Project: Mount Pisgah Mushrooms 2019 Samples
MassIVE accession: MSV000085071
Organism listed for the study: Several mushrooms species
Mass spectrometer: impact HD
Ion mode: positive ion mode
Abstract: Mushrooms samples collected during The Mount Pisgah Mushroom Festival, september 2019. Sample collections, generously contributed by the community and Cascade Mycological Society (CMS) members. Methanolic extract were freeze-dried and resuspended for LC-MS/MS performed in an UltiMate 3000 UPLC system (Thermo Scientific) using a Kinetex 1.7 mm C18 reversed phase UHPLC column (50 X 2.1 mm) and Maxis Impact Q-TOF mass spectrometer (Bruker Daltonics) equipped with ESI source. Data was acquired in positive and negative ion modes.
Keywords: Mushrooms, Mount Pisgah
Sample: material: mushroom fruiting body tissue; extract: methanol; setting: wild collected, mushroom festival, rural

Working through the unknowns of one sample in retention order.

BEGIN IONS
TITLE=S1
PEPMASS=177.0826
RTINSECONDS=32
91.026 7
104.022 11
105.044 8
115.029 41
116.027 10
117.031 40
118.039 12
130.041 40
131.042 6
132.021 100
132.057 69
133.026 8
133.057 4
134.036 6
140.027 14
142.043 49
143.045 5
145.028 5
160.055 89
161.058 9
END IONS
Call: Precursor loses NH3 to 160.055.

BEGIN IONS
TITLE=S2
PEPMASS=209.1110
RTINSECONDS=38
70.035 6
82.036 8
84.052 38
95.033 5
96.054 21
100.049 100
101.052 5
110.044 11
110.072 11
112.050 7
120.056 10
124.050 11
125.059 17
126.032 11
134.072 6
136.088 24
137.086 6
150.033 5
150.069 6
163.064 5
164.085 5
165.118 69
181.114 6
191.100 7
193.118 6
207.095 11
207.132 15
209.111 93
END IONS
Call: Small ions: 112.050 C4H6N3O+.

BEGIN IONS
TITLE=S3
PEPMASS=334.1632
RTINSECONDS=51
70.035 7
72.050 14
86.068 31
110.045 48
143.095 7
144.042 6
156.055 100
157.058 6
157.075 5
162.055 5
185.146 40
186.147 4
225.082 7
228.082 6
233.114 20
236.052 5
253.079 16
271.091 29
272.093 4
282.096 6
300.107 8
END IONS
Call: Small ions: 157.075 C10H9N2+, 156.055 C9H6N3+.

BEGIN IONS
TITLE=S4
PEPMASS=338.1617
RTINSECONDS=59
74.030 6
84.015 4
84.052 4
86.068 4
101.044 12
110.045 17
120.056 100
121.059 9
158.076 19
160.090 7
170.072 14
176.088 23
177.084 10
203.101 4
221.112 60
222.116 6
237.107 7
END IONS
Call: Ion formula probably C18H20N5O2+.
Fragment ions: 120.056 C6H6N3+; 170.072 C10H8N3+

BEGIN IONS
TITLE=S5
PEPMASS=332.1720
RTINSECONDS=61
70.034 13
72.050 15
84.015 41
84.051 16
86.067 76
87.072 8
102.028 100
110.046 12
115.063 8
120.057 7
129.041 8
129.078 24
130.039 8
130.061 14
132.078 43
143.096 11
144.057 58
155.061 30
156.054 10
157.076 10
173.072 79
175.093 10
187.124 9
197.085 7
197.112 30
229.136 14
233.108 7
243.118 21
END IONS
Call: Small ions: 157.076 C10H9N2+.

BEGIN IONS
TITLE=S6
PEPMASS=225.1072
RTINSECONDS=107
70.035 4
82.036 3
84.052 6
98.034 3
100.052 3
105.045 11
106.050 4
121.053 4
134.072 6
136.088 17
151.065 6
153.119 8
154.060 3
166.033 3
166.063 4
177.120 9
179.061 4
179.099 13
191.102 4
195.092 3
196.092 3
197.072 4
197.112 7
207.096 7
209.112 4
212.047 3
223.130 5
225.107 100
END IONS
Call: Precursor loses H2O to 207.096, CO to 197.112, C3H9N to 166.033. Small ions: 154.060 C6H8N3O2+, 105.045 C6H5N2+.

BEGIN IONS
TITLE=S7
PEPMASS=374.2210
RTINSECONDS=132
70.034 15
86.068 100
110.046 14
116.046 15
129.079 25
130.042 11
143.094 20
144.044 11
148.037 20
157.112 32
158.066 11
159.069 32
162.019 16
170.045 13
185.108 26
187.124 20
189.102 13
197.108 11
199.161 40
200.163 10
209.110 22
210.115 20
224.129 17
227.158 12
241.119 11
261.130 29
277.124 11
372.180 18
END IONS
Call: Unknown.

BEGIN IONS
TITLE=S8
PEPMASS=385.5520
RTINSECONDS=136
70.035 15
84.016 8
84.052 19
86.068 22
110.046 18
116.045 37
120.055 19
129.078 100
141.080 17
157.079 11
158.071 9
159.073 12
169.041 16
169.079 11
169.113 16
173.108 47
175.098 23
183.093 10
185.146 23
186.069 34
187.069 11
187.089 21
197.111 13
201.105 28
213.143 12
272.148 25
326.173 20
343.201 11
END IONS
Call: Small ions: 158.071 C9H8N3+, 120.055 C6H6N3+.
